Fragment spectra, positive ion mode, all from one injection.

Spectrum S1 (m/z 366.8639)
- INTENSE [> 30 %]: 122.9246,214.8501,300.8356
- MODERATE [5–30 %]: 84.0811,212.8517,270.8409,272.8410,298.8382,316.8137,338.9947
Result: Reads as inorganic or metal-containing ion. tR 15 s.

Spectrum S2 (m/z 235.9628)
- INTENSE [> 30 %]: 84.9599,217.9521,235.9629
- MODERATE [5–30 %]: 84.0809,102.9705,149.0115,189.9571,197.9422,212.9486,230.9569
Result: Reads as inorganic or metal-containing ion. tR 14 s.

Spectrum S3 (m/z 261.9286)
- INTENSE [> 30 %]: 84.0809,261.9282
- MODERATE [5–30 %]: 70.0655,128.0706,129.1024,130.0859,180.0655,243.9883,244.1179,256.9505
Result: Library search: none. No confident formula. tR 16 s.

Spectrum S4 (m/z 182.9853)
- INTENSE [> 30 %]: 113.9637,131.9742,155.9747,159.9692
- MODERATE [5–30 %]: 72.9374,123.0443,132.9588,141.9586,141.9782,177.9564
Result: Reads as inorganic or metal-containing ion. tR 13 s.

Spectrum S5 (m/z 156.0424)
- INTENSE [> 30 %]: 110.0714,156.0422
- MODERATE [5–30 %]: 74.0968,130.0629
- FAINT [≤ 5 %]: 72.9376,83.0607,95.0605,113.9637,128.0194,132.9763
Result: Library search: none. No confident formula. tR 14 s.

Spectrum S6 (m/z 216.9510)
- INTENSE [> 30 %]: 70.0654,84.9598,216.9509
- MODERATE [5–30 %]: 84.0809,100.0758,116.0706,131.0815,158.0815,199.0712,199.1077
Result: Reads as inorganic or metal-containing ion. This scan alone may not settle the call. tR 16 s.

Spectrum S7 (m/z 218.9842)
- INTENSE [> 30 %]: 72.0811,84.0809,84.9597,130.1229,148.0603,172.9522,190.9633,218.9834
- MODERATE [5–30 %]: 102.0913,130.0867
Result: Tentative composition C7H4N2NaO3S+. The call may need more than this one scan. Much of the strong signal is not assigned to this ion. tR 16 s.

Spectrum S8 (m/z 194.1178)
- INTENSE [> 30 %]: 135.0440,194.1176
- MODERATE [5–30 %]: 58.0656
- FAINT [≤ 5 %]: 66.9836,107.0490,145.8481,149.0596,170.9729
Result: [M]+ of C11H16NO2; best candidate, uncertain: (4-carboxyphenyl)methyl-trimethylazanium, C[N+](C)(C)Cc1ccc(C(=O)O)cc1. tR 3 s.
Peaks:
- 58.0656 = C3H8N+
- 107.0490 = C7H7O+ (loss of C4H9NO)
- 135.0440 = C8H7O2+ (loss of C3H9N)
- 194.1176 = C11H16NO2+ precursor
Structure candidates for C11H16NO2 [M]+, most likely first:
- (4-carboxyphenyl)methyl-trimethylazanium, C[N+](C)(C)Cc1ccc(C(=O)O)cc1 (0.58)
- (3-carboxyphenyl)methyl-trimethylazanium, C[N+](C)(C)Cc1cccc(C(=O)O)c1 (0.06)
- something else (0.36)

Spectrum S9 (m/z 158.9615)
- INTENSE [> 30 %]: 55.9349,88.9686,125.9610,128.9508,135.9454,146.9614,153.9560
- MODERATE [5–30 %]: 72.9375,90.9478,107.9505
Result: Reads as inorganic or metal-containing ion. tR 2 s.

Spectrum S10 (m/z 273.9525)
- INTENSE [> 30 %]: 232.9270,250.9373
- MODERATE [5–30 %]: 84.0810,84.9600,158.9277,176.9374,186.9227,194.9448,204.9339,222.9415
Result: Reads as inorganic or metal-containing ion. tR 14 s.

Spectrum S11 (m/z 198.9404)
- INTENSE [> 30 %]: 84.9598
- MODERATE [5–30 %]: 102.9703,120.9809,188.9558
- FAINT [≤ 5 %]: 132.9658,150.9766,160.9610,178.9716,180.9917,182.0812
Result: Reads as inorganic or metal-containing ion. tR 15 s.

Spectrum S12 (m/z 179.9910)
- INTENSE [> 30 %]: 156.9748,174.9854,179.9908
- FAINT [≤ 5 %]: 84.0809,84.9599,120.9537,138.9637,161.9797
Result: Reads as inorganic or metal-containing ion. tR 14 s.

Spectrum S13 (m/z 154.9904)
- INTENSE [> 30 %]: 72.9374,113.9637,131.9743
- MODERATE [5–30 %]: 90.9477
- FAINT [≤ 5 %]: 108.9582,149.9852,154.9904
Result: Reads as inorganic or metal-containing ion. tR 3 s.

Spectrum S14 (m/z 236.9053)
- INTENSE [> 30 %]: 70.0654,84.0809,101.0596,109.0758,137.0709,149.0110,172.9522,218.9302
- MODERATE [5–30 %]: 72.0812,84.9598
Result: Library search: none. No confident formula. tR 16 s.

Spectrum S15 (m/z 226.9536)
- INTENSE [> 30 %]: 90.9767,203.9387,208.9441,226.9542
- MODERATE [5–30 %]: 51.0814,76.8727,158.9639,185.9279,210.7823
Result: Reads as inorganic or metal-containing ion. tR 6 s.

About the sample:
Organism: Homo sapiens
MS platform: Q Exactive
Run details: material: feces; time: 14 days before diet; treatment: Rox diet; clinical group: rheumatoid arthritis
Dataset: Pilot Data - Human Rheumatoid arthritis
